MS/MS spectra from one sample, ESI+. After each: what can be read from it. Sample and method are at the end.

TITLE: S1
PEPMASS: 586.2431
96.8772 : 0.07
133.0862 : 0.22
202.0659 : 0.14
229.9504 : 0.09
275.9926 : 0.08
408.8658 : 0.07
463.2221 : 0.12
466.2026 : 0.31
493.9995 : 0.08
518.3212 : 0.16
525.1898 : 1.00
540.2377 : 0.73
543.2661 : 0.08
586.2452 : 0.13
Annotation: Mass differences fit CH2O2 to 540.2377. Formula candidates: C26H40N3O10S+ 0.11. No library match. The spectrum may be mixed. Retention time: 281 s. Energy setting: 23.

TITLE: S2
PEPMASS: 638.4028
184.0733 : 1.00 C5H15NO4P+
185.0771 : 0.05
638.3969 : 0.25 C31H61NO10P+ precursor
Annotation: Tentatively the lipid PC 23:1;O2 (C31H60NO10P, [M+H]+). Confidence 0.83. Retention time: 291 s. Energy setting: 23.

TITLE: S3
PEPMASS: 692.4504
154.9851 : 0.05
174.1664 : 0.04
184.0733 : 1.00 C5H15NO4P+
276.7448 : 0.04
444.9609 : 0.05
594.9968 : 0.05
660.4232 : 0.05 C34H63NO9P+ loss of CH4O
675.6357 : 0.05
692.4474 : 0.33 C35H67NO10P+ precursor
Annotation: Ion C35H67NO10P+, likely [M+H]+ of C35H66NO10P; structure open. A better scan would help confirm this. Confidence 0.71. Retention time: 295 s. Energy setting: 23.

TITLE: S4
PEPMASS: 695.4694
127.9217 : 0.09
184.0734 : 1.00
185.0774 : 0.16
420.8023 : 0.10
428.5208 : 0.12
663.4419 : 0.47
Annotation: Ion formula probably C35H69NO10P+. What was isolated is the M+1 isotope of that ion. Confidence 0.81. Retention time: 299 s. Energy setting: 23.

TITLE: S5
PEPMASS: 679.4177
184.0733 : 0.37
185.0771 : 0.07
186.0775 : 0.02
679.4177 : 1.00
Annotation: No confident formula. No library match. Retention time: 303 s. Energy setting: 23.

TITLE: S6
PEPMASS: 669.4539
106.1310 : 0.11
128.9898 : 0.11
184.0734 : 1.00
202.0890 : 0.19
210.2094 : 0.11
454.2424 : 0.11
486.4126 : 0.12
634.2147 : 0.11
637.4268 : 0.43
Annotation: Ion formula probably C33H67NO10P+. What was isolated is the M+1 isotope of that ion. Retention time: 304 s. Energy setting: 23.

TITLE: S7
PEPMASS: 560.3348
102.9695 : 0.04
303.3296 : 0.04
419.3152 : 1.00 C26H43O4+
560.3329 : 0.05 C28H51NO8P+ precursor
Annotation: Ion formula probably C28H51NO8P+. Confidence 0.83. Retention time: 309 s. Energy setting: 23.

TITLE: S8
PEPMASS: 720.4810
100.0639 : 0.04
184.0732 : 1.00 C5H15NO4P+
688.4538 : 0.21 C36H67NO9P+ loss of CH4O
720.4843 : 0.12 C37H71NO10P+ precursor
Annotation: Ion formula probably C37H71NO10P+. Likely class: Glycerophospholipids. Confidence 0.66. Retention time: 311 s. Energy setting: 23.

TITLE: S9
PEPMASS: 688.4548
184.0732 : 1.00 C5H15NO4P+
688.4545 : 0.28 C36H67NO9P+ precursor
Annotation: Probably PS 30:1, C36H68NO10P, as [M+H-H2O]+. Confidence 0.80. Retention time: 312 s. Energy setting: 23.

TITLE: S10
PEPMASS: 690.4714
184.0733 : 1.00 C5H15NO4P+
202.0658 : 0.04 C15H8N+
631.3585 : 0.07
690.4744 : 0.34 C36H69NO9P+ precursor
Annotation: Tentatively the lipid PC 28:2;O (C36H68NO9P, [M+H]+). Confidence 0.75. Retention time: 313 s. Energy setting: 23.

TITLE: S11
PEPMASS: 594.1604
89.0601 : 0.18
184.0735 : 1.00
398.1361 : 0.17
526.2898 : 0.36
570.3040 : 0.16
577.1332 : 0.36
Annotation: Mass differences fit NH3 to 577.1332. No confident formula. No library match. Retention time: 315 s. Energy setting: 23.

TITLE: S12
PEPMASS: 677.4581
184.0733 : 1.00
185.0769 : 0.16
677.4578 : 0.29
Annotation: Ion formula C35H67NO9P+; adduct and structure open. What was isolated is the M+1 isotope of that ion. Confidence 0.96. Retention time: 318 s. Energy setting: 23.

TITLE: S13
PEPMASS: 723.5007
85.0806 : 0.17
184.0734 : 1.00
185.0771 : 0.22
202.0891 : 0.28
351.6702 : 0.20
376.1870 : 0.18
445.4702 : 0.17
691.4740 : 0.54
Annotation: Ion formula probably C37H73NO10P+. What was isolated is the M+1 isotope of that ion. Retention time: 319 s. Energy setting: 23.

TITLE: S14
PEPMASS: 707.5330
184.0732 : 1.00 C5H15NO4P+
185.0768 : 0.09
675.5099 : 0.05
Annotation: Ion C37H76N2O8P+, likely [M+NH4]+ of C37H72NO8P; structure open. Confidence 0.74. Retention time: 321 s. Energy setting: 23.

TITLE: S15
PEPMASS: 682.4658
79.1035 : 0.14
80.1118 : 0.12
89.0598 : 0.45
98.1001 : 0.13
120.0328 : 0.13
133.0859 : 0.46
150.8727 : 0.13
151.0574 : 0.13
177.1121 : 0.23
184.0732 : 1.00 C5H15NO4P+
274.1275 : 0.15 C12H20NO6+
582.5451 : 0.17
621.5779 : 0.17
650.4393 : 0.20 C33H65NO9P+ loss of CH4O
Annotation: Ion formula probably C34H69NO10P+. A better scan would help confirm this. Confidence 0.70. Retention time: 323 s. Energy setting: 23.
Candidates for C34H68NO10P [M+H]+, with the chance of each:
- COCCCCCCCCCCCC(=O)OCC(COP(=O)([O-])OCC[N+](C)(C)C)OC(=O)CCCCCCCCCCCOC (0.30)
- something else (0.70)

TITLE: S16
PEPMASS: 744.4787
86.0964 : 0.08 C5H12N+
184.0732 : 0.19
561.3615 : 0.04
561.4126 : 0.52 C32H58NaO6+
685.4047 : 1.00 C34H63NaO10P+ loss of C3H9N
744.4772 : 0.69 C37H72NNaO10P+ precursor
Annotation: Probably PS 31:0, C37H72NO10P, as [M+Na]+. This ion alone may not settle the call. Confidence 0.77. Retention time: 323 s. Energy setting: 23.

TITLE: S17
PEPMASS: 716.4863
184.0733 : 1.00 C5H15NO4P+
716.4890 : 0.23 C38H71NO9P+ precursor
Annotation: Ion formula probably C38H71NO9P+. Confidence 0.63. Retention time: 330 s. Energy setting: 23.

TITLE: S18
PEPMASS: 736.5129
184.0733 : 1.00 C5H15NO4P+
202.0346 : 0.10 C7H8NO6+
235.9540 : 0.11
373.4609 : 0.13
388.8602 : 0.10
704.4851 : 0.20 C37H71NO9P+ loss of CH4O
736.5232 : 0.12
Annotation: Tentatively the lipid PS 32:0 (C38H74NO10P, [M+H]+). Confidence 0.57. Retention time: 332 s. Energy setting: 23.

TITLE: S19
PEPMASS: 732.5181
184.0733 : 1.00 C5H15NO4P+
185.0775 : 0.04
202.0890 : 0.05
673.4054 : 0.10
714.5067 : 0.06 C39H73NO8P+ loss of H2O
732.5145 : 0.26 C39H75NO9P+ precursor
Annotation: Ion formula probably C39H75NO9P+. A better scan would help confirm this. Confidence 0.72. Retention time: 338 s. Energy setting: 23.

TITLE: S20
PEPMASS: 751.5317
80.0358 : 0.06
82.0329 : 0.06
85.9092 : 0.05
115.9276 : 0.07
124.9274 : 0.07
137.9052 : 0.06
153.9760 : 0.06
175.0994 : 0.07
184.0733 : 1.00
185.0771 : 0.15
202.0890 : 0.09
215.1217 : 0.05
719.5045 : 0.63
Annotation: Ion formula probably C39H77NO10P+. What was isolated is the M+1 isotope of that ion. Confidence 0.71. Retention time: 339 s. Energy setting: 23.

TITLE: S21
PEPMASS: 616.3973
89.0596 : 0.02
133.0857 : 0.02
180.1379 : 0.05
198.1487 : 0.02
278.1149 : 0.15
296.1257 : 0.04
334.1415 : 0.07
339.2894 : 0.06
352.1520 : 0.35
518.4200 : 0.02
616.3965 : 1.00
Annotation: Formula candidates: C32H59NO8P+ 0.83. Assuming C32H59NO8P+: assigned ions: 518.4200 C32H56NO4+, 352.1520 C14H27NO7P+, 339.2894 C21H39O3+, 334.1415 C14H25NO6P+, 296.1257 C11H23NO6P+, 278.1149 C11H21NO5P+, 198.1487 C11H20NO2+, 180.1379 C11H18NO+. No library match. Retention time: 340 s. Energy setting: 23.

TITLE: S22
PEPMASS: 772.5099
86.0965 : 0.05 C5H12N+
102.1280 : 0.05 C6H16N+
184.0733 : 0.56
589.4433 : 0.54 C34H62NaO6+
713.4352 : 1.00 C36H67NaO10P+ loss of C3H9N
754.5308 : 0.04
772.5055 : 0.60 C39H76NNaO10P+ precursor
Annotation: Ion formula probably C39H76NNaO10P+. This ion alone may not settle the call. Confidence 0.71. Retention time: 341 s. Energy setting: 23.

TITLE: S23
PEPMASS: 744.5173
184.0733 : 1.00 C5H15NO4P+
726.5077 : 0.09 C40H73NO8P+ loss of H2O
744.5156 : 0.41 C40H75NO9P+ precursor
Annotation: Probably PC 32:3;O, C40H74NO9P, as [M+H]+. Confidence 0.80. Retention time: 342 s. Energy setting: 23.

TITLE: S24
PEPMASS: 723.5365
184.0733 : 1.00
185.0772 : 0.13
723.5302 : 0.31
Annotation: Tentatively the lipid PC 30:0;O (C38H76NO9P, [M+H]+). What was isolated is the M+1 isotope of that ion. Confidence 0.69. Retention time: 345 s. Energy setting: 23.

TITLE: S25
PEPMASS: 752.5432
184.0733 : 1.00 C5H15NO4P+
185.0769 : 0.18
186.0782 : 0.05
720.5184 : 0.04 C38H75NO9P+ loss of CH4O
Annotation: Ion formula probably C39H79NO10P+. This ion alone may not settle the call. Confidence 0.62. Retention time: 356 s. Energy setting: 23.

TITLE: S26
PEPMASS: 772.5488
184.0733 : 1.00 C5H15NO4P+
589.4821 : 0.07 C37H65O5+
713.4725 : 0.11
754.5387 : 0.05 C42H77NO8P+ loss of H2O
772.5477 : 0.50 C42H79NO9P+ precursor
Annotation: Probably PC 34:3;O, C42H78NO9P, as [M+H]+. Confidence 0.83. Retention time: 360 s. Energy setting: 23.

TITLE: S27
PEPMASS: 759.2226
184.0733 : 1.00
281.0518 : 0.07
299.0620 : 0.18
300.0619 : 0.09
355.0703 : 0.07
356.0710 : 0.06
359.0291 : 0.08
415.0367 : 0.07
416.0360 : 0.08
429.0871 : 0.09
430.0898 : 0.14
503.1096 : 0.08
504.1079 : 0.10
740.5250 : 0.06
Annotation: No confident formula. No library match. The spectrum may be mixed. Retention time: 361 s. Energy setting: 23.

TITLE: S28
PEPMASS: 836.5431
134.8690 : 0.08
184.0733 : 1.00 C5H15NO4P+
202.0890 : 0.14
291.7894 : 0.08
340.2505 : 0.07
367.0323 : 0.08
836.5491 : 0.16 C46H79NO10P+ precursor
Annotation: Ion formula probably C46H79NO10P+. Confidence 0.63. Retention time: 367 s. Energy setting: 23.

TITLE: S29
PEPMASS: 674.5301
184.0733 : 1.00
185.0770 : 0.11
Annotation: Probably SM 32:2;O2, C37H73N2O6P, as [M+H]+. What was isolated is the M+1 isotope of that ion. Confidence 0.73. Retention time: 367 s. Energy setting: 23.

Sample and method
Source: Homo sapiens
Mass spectrometer: Thermo Orbitrap Exploris 240
Preparation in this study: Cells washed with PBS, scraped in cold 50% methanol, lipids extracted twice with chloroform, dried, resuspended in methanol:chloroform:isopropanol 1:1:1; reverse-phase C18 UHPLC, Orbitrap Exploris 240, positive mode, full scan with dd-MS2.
Treatment: mock infection
Material: cultured fibroblast cells
Time: 24 hours post infection
Strain: HFF-hTERT fibroblasts
Sample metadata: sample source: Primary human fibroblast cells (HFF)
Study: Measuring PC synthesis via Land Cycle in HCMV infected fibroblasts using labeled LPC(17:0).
